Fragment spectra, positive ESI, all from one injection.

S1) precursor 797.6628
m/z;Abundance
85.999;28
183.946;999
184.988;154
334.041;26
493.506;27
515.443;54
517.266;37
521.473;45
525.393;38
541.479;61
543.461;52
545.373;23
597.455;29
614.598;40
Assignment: Best ion formula, uncertain: C49H90NaO6+. Another ion of the same compound would help confirm this. Much of the strong signal is not assigned to this ion. Retention 2347 s.

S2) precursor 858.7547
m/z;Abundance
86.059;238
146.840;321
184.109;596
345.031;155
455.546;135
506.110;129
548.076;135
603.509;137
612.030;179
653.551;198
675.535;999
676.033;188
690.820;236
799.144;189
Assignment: Best ion formula, uncertain: C54H100NO6+. Much of the strong signal is not assigned to this ion. Retention 2348 s.

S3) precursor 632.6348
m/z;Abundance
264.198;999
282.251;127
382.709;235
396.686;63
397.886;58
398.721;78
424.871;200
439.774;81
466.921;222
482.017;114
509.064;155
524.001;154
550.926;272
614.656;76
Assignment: Best ion formula, uncertain: C42H82NO2+. A better scan would help confirm this. Much of the strong signal is not assigned to this ion. Retention 2348 s.

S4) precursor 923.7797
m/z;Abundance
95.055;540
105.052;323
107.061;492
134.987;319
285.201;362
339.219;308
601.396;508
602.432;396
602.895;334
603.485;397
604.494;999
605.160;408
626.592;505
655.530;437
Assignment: Best ion formula, uncertain: C58H103N2O6+. Another ion of the same compound would help confirm this. Retention 2350 s.

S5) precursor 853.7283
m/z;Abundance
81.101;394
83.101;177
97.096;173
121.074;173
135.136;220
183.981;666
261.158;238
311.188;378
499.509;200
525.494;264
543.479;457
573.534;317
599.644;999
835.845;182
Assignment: Best ion formula, uncertain: C55H97O6+. Another ion of the same compound would help confirm this. Retention 2351 s.

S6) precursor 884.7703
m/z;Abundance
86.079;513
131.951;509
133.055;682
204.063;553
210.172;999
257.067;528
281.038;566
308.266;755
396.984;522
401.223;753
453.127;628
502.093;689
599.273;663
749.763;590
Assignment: Composition C56H102NO6+; not identified further. Retention 2351 s.

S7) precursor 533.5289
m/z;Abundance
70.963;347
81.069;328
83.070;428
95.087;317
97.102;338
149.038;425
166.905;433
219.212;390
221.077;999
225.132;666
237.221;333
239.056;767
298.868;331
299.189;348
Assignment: Best ion formula, uncertain: C36H69O2+. Much of the strong signal is not assigned to this ion. Retention 2354 s.

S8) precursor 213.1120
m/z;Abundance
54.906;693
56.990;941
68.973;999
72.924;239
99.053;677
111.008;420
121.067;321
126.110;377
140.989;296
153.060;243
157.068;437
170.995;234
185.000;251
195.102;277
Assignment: Best ion formula, uncertain: C11H17O4+. Much of the strong signal is not assigned to this ion. Retention 2358 s.

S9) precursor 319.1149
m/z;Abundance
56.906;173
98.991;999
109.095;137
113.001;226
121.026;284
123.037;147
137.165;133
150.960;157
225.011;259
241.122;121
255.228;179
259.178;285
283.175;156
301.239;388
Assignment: Best ion formula, uncertain: C15H20NaO6+. Another ion of the same compound would help confirm this. Much of the strong signal is not assigned to this ion. Retention 2359 s.

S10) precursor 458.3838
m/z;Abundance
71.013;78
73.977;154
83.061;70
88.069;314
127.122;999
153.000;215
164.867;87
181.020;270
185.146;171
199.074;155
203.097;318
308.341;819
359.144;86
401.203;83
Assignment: Unknown. Retention 2359 s.

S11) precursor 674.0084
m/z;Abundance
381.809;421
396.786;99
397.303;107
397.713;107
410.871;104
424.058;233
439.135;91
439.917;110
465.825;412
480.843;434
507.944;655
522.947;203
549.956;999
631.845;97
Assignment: Reads as inorganic or metal-containing ion. Retention 2359 s.

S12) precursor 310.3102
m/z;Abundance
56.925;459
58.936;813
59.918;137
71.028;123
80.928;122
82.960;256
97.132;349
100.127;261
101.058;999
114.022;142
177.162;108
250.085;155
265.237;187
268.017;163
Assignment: Best ion formula, uncertain: C20H40NO+. Much of the strong signal is not assigned to this ion. Retention 2360 s.

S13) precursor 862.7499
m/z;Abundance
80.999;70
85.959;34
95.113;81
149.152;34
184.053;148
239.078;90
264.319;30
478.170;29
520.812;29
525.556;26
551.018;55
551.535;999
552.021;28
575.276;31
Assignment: Best ion formula, uncertain: C53H100NO7+. Another ion of the same compound would help confirm this. Retention 2363 s.

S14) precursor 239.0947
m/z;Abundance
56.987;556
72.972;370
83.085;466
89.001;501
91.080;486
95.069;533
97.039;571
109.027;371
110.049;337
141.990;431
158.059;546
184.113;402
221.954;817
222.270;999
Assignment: No confident match or formula. Retention 2364 s.

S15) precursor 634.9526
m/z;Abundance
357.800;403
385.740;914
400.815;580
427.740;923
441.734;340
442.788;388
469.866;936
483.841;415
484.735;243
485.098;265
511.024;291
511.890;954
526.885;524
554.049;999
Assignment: Reads as inorganic or metal-containing ion. Retention 2368 s.

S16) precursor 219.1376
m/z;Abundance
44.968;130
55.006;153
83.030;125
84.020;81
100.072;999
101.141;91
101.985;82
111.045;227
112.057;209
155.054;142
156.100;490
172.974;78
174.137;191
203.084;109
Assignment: Best ion formula, uncertain: C14H19O2+. Another ion of the same compound would help confirm this. Much of the strong signal is not assigned to this ion. Retention 2368 s.

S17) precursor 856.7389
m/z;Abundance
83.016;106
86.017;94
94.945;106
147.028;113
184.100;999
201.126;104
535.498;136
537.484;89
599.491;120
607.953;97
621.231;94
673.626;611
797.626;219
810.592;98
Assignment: Best ion formula, uncertain: C54H98NO6+. Retention 2369 s.

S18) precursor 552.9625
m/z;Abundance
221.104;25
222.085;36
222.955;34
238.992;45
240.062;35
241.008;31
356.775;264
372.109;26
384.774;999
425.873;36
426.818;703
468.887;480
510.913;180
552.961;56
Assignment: Reads as inorganic or metal-containing ion. Retention 2370 s.

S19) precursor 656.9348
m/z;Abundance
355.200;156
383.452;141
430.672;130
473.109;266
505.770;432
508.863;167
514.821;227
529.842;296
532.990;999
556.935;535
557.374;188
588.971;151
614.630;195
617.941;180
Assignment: Reads as inorganic or metal-containing ion. Retention 2371 s.

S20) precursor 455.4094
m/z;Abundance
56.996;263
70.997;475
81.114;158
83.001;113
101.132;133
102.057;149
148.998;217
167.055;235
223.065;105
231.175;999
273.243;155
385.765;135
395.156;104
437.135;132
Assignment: No annotation. Retention 2374 s.

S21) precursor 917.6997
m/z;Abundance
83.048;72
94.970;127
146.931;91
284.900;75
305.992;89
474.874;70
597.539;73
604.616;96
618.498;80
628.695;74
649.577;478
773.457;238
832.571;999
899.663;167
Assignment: Composition C57H98KO6+; not identified further. Another ion of the same compound would help confirm this. Much of the strong signal is not assigned to this ion. Retention 2375 s.

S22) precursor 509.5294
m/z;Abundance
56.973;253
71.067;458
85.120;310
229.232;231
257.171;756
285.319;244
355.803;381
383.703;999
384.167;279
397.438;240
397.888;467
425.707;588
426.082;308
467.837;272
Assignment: Best ion formula, uncertain: C34H69O2+. Much of the strong signal is not assigned to this ion. Retention 2380 s.

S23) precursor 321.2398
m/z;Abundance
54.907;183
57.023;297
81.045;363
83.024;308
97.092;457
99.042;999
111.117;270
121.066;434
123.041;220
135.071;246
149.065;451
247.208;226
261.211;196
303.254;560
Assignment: Unknown. Retention 2381 s.

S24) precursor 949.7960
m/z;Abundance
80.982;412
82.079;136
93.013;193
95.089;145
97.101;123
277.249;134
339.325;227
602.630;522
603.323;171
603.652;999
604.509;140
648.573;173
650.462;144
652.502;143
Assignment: Best ion formula, uncertain: C60H105N2O6+. Another ion of the same compound would help confirm this. Retention 2384 s.
Peaks: 652.502 C42H68O5+•; 650.462 C40H62N2O5+•; 604.509 C41H66NO2+; 603.652 C41H83N2+; 339.325 C22H43O2+; 97.101 C7H13+; 80.982 HO5+

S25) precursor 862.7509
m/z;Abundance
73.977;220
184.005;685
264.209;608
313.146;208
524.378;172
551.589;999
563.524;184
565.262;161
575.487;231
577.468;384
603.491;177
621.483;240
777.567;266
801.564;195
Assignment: Best ion formula, uncertain: C53H100NO7+. Another ion of the same compound would help confirm this. Retention 2385 s.

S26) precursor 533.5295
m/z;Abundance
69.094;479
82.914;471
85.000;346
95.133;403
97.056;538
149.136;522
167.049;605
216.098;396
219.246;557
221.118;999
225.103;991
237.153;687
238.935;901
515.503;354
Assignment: Best ion formula, uncertain: C36H69O2+. Much of the strong signal is not assigned to this ion. Retention 2388 s.

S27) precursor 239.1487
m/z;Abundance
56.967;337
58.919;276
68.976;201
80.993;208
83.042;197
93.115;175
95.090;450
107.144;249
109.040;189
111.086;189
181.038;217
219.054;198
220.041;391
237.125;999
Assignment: No confident match or formula. Retention 2388 s.

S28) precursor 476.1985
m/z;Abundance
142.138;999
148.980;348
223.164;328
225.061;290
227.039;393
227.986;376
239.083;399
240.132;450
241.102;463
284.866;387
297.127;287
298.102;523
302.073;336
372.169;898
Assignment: No confident match or formula. Retention 2390 s.

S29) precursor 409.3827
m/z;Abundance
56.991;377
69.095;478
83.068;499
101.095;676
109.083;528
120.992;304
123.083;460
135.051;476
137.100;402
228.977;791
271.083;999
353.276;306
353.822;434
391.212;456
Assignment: No annotation. Retention 2392 s.

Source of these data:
Source: Homo sapiens
MS platform: Orbitrap Eclipse
Sample: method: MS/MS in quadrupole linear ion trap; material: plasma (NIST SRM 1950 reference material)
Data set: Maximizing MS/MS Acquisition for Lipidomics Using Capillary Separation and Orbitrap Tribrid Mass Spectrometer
